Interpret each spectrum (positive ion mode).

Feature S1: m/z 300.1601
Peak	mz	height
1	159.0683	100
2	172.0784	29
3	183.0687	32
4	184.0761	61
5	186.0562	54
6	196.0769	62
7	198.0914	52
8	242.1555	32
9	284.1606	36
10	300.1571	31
Candidate ion formulas, none certain: C18H22NO3+ 0.86. If right, neutral C18H21NO3, [M+H]+. Assuming C18H22NO3+: fragments: 242.1555 C16H20NO+, 198.0914 C13H12NO+, 196.0769 C13H10NO+, 186.0562 C11H8NO2+, 184.0761 C12H10NO+. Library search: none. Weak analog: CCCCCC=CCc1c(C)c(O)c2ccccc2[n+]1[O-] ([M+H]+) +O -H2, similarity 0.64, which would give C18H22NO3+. Observed at 283 s.

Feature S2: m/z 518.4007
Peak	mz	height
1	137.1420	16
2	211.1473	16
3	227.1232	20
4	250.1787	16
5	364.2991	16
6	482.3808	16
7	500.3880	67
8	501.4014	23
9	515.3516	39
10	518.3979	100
Mass differences fit H2O to 500.3880, 2 H2O to 482.3808. Formula: undetermined. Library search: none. Observed at 668 s.

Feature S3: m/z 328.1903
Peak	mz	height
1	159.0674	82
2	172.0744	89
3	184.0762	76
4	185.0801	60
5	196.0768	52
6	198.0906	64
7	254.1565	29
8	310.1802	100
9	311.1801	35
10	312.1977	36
Mass differences fit H2O to 310.1802. Candidate ion formulas, none certain: C20H26NO3+ 0.94. If right, neutral C20H25NO3, [M+H]+. Assuming C20H26NO3+: fragments: 310.1802 C20H24NO2+, 198.0906 C13H12NO+, 196.0768 C13H10NO+, 184.0762 C12H10NO+, 172.0744 C11H10NO+. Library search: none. Observed at 263 s.

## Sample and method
Source given for the study: Homo sapiens
Mass spectrometer: maXis
Preparation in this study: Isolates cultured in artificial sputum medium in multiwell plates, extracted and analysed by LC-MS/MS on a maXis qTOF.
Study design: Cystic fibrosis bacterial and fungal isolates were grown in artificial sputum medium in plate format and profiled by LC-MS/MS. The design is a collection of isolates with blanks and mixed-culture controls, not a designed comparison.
Material: culture
Medium: artificial sputum medium
Dataset: CF Strains ASM Media
